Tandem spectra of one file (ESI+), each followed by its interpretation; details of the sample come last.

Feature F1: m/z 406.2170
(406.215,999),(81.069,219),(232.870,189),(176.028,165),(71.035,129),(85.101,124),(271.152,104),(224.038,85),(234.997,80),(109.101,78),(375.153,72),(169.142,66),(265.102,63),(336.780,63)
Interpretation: Small ions: 109.101 C8H13+, 85.101 C6H13+. It comes off at 13.0 min.

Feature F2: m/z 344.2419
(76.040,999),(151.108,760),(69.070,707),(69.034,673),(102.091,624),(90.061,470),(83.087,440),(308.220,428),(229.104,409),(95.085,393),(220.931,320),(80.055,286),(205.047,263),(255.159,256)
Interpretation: Best ion formula, uncertain: C18H34NO5+. It comes off at 13.1 min.

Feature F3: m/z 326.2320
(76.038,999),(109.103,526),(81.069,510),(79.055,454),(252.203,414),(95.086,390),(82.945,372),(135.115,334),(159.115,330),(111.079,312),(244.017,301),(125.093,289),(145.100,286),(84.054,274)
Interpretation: Best ion formula, uncertain: C18H32NO4+. Some main peaks are unassigned, so the spectrum may be mixed. It comes off at 13.2 min.

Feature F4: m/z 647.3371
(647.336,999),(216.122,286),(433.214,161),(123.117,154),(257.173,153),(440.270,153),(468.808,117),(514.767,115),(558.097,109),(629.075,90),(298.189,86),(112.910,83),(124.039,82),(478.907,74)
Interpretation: Small ions: 123.117 C9H15+. It comes off at 13.2 min.

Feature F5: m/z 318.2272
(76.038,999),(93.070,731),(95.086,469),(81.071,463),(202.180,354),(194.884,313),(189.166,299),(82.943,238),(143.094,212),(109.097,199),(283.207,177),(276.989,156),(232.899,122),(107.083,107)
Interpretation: Best ion formula, uncertain: C16H32NO5+. Some main peaks are unassigned, so the spectrum may be mixed. It comes off at 13.4 min.

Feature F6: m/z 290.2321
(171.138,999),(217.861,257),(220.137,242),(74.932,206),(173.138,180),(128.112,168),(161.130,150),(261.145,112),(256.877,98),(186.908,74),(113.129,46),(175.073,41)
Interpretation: Best ion formula, uncertain: C15H32NO4+. Some main peaks are unassigned, so the spectrum may be mixed. It comes off at 13.5 min.

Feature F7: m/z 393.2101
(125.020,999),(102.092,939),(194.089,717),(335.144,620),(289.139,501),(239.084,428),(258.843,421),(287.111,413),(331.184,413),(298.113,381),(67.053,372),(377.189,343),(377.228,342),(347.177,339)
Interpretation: Small ions: 102.092 C5H12NO+. It comes off at 13.6 min.

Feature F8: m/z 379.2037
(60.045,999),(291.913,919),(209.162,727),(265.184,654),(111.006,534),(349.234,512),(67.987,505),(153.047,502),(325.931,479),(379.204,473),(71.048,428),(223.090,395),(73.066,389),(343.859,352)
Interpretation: Small ions: 73.066 C4H9O+, 60.045 C2H6NO+. It comes off at 14.1 min.

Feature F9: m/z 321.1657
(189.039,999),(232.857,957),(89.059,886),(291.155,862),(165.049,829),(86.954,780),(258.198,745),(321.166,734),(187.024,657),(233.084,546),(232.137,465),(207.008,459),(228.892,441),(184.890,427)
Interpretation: Losses from the precursor: CH2O to 291.155. It comes off at 14.2 min.

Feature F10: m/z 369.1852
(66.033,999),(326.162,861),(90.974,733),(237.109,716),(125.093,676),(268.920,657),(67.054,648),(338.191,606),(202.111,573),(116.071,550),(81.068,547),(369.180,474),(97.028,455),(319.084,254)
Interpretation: Small ions: 116.071 C5H10NO2+, 67.054 C5H7+. It comes off at 14.3 min.

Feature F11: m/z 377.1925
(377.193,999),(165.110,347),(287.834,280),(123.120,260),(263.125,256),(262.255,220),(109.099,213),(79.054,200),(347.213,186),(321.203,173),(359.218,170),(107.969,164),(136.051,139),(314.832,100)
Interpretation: Small ions: 79.054 C6H7+. It comes off at 15.2 min.

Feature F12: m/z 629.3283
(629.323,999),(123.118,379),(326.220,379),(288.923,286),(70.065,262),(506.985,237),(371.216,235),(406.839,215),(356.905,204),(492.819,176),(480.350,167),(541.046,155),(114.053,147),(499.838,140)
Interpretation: Small ions: 123.118 C9H15+, 70.065 C4H8N+. It comes off at 15.2 min.

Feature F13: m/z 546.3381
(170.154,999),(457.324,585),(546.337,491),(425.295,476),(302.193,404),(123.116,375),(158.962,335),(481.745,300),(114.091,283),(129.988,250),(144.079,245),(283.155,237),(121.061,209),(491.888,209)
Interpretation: Small ions: 170.154 C10H20NO+, 123.116 C9H15+, 114.091 C6H12NO+. It comes off at 15.7 min.

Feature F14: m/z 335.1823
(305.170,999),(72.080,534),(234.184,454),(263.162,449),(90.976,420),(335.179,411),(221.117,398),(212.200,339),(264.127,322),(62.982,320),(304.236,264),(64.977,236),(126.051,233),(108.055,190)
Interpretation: Small ions: 108.055 C5H6N3+, 72.080 C4H10N+. It comes off at 15.9 min.

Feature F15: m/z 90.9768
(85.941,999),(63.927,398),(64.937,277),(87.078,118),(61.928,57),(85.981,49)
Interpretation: Likely inorganic or metal-containing ion. It comes off at 16.0 min.

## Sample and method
Organism: Homo sapiens
Acquired on: 6540 Q-TOF LC/MS
Preparation in this study: Intracellular metabolites extracted with cold acetonitrile/water and methanol:ACN:water; HSS T3 C18 reversed-phase UPLC, Agilent 6540 Q-TOF, positive mode, data-dependent MS/MS.
Material: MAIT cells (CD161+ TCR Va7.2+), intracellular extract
Time: 16 h
Treatment: anti-CD3/CD28 antibodies
Dataset: Metabolomics Workbench ST001653 - GNPS Mucosal-Associated-Invariant-T (MAIT) cells stimulated with IL-12/IL-12, anti-CD3/CD28 or both for 16 hours
Tags: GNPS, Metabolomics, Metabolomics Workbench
